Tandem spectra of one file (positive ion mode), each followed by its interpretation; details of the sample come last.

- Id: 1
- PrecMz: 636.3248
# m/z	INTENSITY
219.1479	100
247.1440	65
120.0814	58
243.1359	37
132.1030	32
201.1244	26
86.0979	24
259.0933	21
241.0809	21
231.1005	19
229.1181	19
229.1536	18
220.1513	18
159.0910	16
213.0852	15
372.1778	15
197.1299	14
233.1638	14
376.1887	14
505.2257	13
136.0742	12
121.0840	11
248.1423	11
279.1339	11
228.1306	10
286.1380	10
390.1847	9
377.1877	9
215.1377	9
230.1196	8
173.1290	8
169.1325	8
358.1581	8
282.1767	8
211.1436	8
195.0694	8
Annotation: Likely formula C30H45N5O10 ([M+H]+, ion C30H46N5O10+). Confidence 0.76. Retention 240 s.
Assigned peaks: m/z 120.0814 C8H10N+ | m/z 132.1030 C6H14NO2+ | m/z 159.0910 C10H11N2+ | m/z 173.1290 C8H17N2O2+ | m/z 201.1244 C9H17N2O3+ | m/z 211.1436 C11H19N2O2+ | m/z 219.1479 C11H17N5+• | m/z 228.1306 C5H18N5O5+ | m/z 229.1181 C10H17N2O4+ | m/z 231.1005 C12H13N3O2+• | m/z 233.1638 C12H19N5+• | m/z 241.0809 C8H11N5O4+• | m/z 247.1440 C14H19N2O2+ | m/z 259.0933 C10H15N2O6+ | m/z 279.1339 C14H19N2O4+ | m/z 282.1767 C9H24N5O5+ | m/z 358.1581 C10H24N5O9+ | m/z 372.1778 C16H26N3O7+ | m/z 377.1877 C11H29N4O10+ | m/z 390.1847 C11H28N5O10+
Candidates for C30H45N5O10 [M+H]+, with the chance of each: CC(C)CC(NC(=O)C(N)Cc1ccccc1)C(=O)NC(CCC(=O)O)C(=O)NC(CCC(=O)O)C(=O)NC(C(=O)O)C(C)C (0.16) | CC(C)CC(NC(=O)C(CCC(=O)O)NC(=O)C(CCC(=O)O)NC(=O)C(NC(=O)C(N)Cc1ccccc1)C(C)C)C(=O)O (in silico) (0.06) | CC(C)CC(NC(=O)C(N)CCC(=O)O)C(=O)NC(Cc1ccccc1)C(=O)NC(C(=O)NC(CCC(=O)O)C(=O)O)C(C)C (in silico) (0.03) | not listed (0.75)

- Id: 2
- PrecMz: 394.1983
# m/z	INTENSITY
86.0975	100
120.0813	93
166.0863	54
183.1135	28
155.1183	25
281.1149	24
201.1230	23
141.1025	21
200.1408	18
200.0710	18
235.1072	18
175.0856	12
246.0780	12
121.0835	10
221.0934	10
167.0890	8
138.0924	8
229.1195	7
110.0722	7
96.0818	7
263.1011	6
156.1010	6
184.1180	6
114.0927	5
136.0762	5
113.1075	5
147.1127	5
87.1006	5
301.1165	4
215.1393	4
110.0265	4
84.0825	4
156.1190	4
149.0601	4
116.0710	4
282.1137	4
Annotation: Likely formula C19H27N3O6 ([M+H]+, ion C19H28N3O6+). Confidence 0.98. Retention 241 s.
Assigned peaks: m/z 86.0975 C5H12N+ | m/z 96.0818 C6H10N+ | m/z 110.0722 C5H8N3+ | m/z 113.1075 C6H13N2+ | m/z 120.0813 C8H10N+ | m/z 136.0762 C8H10NO+ | m/z 138.0924 C8H12NO+ | m/z 141.1025 C7H13N2O+ | m/z 147.1127 C6H15N2O2+ | m/z 155.1183 C8H15N2O+ | m/z 166.0863 C9H12NO2+ | m/z 183.1135 C9H15N2O2+ | m/z 200.0710 C12H10NO2+ (C7H18N2O4 lost) | m/z 201.1230 C9H17N2O3+ (C10H11NO3 lost) | m/z 215.1393 C10H19N2O3+ (C9H9NO3 lost) | m/z 221.0934 C11H13N2O3+ (C8H15NO3 lost) | m/z 229.1195 C10H17N2O4+ (C9H11NO2 lost) | m/z 235.1072 C12H15N2O3+ (C7H13NO3 lost)
Candidates for C19H27N3O6 [M+H]+, with the chance of each: Leu-Asp-Phe, CC(C)CC(N)C(=O)NC(CC(=O)O)C(=O)NC(Cc1ccccc1)C(=O)O (0.30) | Ile-Asp-Phe, CCC(C)C(N)C(=O)NC(CC(=O)O)C(=O)NC(Cc1ccccc1)C(=O)O (0.04) | not listed (0.66)

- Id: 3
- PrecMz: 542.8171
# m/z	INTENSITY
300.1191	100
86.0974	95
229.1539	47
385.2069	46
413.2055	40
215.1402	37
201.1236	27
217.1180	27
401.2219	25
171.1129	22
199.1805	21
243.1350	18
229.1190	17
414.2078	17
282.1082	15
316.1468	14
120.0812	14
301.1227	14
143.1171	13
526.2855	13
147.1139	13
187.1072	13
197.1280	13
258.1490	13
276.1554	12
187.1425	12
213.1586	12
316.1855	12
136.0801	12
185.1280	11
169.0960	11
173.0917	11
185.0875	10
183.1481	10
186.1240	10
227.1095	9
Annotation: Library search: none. No confident formula. By mass alone: 173.0917 C7H13N2O3+, 171.1129 C8H15N2O2+, 120.0812 C8H10N+. Retention 242 s.

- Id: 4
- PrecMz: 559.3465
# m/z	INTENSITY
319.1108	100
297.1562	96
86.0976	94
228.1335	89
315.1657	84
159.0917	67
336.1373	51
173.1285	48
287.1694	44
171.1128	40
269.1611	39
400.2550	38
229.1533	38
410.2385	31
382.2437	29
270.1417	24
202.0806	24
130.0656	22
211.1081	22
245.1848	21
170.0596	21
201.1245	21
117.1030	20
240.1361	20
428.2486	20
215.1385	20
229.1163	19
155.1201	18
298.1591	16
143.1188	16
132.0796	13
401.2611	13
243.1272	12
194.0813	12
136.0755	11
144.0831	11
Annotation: Likely formula C25H46N6O8 ([M+H]+, ion C25H47N6O8+). A better scan would help confirm this. Confidence 0.88. Retention 245 s.
Assigned peaks: m/z 117.1030 C5H13N2O+ | m/z 130.0656 C9H8N+ | m/z 136.0755 C8H10NO+ | m/z 143.1188 C7H15N2O+ | m/z 159.0917 C10H11N2+ | m/z 170.0596 C11H8NO+ | m/z 171.1128 C8H15N2O2+ | m/z 173.1285 C8H17N2O2+ | m/z 194.0813 C10H12NO3+ | m/z 201.1245 C9H17N2O3+ | m/z 211.1081 C10H15N2O3+ | m/z 215.1385 C10H19N2O3+ | m/z 228.1335 C8H16N6O2+• | m/z 229.1163 C8H15N5O3+• | m/z 240.1361 C13H20O4+• | m/z 269.1611 C12H21N4O3+ | m/z 270.1417 C7H20N5O6+ | m/z 297.1562 C13H21N4O4+ | m/z 315.1657 C13H23N4O5+ | m/z 382.2437 C17H36NO8+ (C8H11N5 lost) | m/z 400.2550 C18H34N5O5+ (C7H13NO3 lost)

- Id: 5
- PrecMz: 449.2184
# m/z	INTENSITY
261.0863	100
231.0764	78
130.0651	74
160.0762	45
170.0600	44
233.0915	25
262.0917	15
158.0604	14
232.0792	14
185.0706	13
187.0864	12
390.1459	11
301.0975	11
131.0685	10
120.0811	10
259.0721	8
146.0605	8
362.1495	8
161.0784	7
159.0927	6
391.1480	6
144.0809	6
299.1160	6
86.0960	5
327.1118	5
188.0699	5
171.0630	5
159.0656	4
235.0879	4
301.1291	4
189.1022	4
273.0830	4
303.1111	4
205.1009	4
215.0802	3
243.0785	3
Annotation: Ion formula probably C25H29N4O4+. Confidence 0.58. Retention 247 s.
Assigned peaks: m/z 86.0960 C5H12N+ | m/z 120.0811 C8H10N+ | m/z 130.0651 C9H8N+ | m/z 144.0809 C10H10N+ | m/z 146.0605 C9H8NO+ | m/z 158.0604 C10H8NO+ | m/z 159.0927 C10H11N2+ | m/z 160.0762 C10H10NO+ | m/z 170.0600 C11H8NO+ | m/z 185.0706 C11H9N2O+ | m/z 187.0864 C11H11N2O+ | m/z 231.0764 C12H11N2O3+ | m/z 233.0915 C12H13N2O3+ | m/z 235.0879 C15H11N2O+ | m/z 259.0721 C13H11N2O4+ (C12H18N2 lost) | m/z 261.0863 C13H13N2O4+ (C12H16N2 lost) | m/z 301.0975 C19H13N2O2+ (C6H16N2O2 lost) | m/z 301.1291 C15H17N4O3+ (C10H12O lost) | m/z 362.1495 C21H20N3O3+ (C4H9NO lost) | m/z 390.1459 C22H20N3O4+ (C3H9N lost)
Candidates for C25H28N4O4 [M+H]+, with the chance of each: C[N+](C)(C)C(Cc1c[nH]c2c(O)cccc12)C(=O)NC(Cc1c[nH]c2ccccc12)C(=O)[O-] (0.17) | C[N+](C)(C)C(Cc1c[nH]c2c(O)cccc12)C(=O)NC(Cc1cc2ccccc2[nH]1)C(=O)[O-] (0.06) | not listed (0.77)

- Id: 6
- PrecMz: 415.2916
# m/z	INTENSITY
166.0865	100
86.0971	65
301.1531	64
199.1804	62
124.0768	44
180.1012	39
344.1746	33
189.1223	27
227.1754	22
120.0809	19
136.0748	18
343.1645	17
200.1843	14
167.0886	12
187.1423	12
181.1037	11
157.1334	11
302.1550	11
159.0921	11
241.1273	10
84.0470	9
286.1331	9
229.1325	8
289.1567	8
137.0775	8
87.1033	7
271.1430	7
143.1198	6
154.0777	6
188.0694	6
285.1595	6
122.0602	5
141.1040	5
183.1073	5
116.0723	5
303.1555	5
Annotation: Likely formula C20H38N4O5 ([M+H]+, ion C20H39N4O5+). Class: Polypeptides. A better scan would help confirm this. Confidence 0.92. Retention 248 s.
Assigned peaks: m/z 86.0971 C5H12N+ | m/z 120.0809 C8H10N+ | m/z 122.0602 C7H8NO+ | m/z 124.0768 C7H10NO+ | m/z 136.0748 C6H8N4+• | m/z 157.1334 C8H17N2O+ | m/z 159.0921 C10H11N2+ | m/z 166.0865 C9H12NO2+ | m/z 199.1804 C11H23N2O+ | m/z 227.1754 C12H23N2O2+ (C8H16N2O3 lost)

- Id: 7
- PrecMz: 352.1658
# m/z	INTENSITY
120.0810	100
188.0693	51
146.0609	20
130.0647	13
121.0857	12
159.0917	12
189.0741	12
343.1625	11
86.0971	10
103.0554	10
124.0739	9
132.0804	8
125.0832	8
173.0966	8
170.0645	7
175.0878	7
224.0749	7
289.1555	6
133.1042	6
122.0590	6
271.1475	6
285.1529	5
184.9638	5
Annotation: Likely H-phe-trp-oh, NC(Cc1ccccc1)C(=O)NC(Cc1c[nH]c2ccccc12)C(=O)O or a close isomer (C20H21N3O3, [M+H]+). Class: Carboxylic acids and derivatives. Confidence 0.86. Retention 249 s.
Assigned peaks: m/z 86.0971 C5H12N+ | m/z 103.0554 C8H7+ | m/z 120.0810 C8H10N+ | m/z 130.0647 C9H8N+ | m/z 132.0804 C9H10N+ | m/z 146.0609 C9H8NO+ | m/z 159.0917 C10H11N2+ (C10H11NO3 lost) | m/z 173.0966 C12H13O+ (C8H9N3O2 lost) | m/z 175.0878 C10H11N2O+ (C10H11NO2 lost)
Candidates for C20H21N3O3 [M+H]+, with the chance of each: H-phe-trp-oh, NC(Cc1ccccc1)C(=O)NC(Cc1c[nH]c2ccccc12)C(=O)O (0.86) | not listed (0.14)

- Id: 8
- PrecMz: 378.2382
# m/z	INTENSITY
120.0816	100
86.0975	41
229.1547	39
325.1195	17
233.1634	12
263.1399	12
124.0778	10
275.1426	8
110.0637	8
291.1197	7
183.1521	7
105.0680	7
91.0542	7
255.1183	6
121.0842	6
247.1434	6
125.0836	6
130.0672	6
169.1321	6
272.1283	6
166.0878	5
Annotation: Tentatively Phe-Leu-Val, CC(C)CC(NC(=O)C(N)Cc1ccccc1)C(=O)NC(C(=O)O)C(C)C or a related isomer (C20H31N3O4, [M+H]+). Confidence 0.51. Retention 250 s.
Assigned peaks: m/z 86.0975 C5H12N+ | m/z 91.0542 C7H7+ | m/z 120.0816 C8H10N+ | m/z 229.1547 C11H21N2O3+ (C9H11NO lost) | m/z 263.1399 C14H19N2O3+ (C6H13NO lost)

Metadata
Species: Kyphosus cinerascens
Mass spectrometer: maXis
Preparation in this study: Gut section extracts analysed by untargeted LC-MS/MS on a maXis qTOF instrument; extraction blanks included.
Setting: wild-caught
Treatment: wild diet
Material: gut (foregut or midgut)
Project: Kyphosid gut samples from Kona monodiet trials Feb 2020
